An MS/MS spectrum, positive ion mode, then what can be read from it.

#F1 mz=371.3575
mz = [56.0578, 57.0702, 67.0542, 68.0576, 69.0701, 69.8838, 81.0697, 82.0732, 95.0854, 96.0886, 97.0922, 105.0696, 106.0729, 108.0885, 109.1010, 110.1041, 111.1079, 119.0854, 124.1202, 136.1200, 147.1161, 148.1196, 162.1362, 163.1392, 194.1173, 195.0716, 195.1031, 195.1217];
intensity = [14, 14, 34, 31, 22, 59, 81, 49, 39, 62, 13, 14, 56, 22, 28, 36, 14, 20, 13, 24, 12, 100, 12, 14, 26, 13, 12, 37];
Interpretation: Low-mass fragments fit 147.1161 C11H15+, 119.0854 C9H11+, 109.1010 C8H13+, 105.0696 C8H9+, 95.0854 C7H11+, 81.0697 C6H9+, 69.0701 C5H9+, 67.0542 C5H7+, 57.0702 C4H9+.
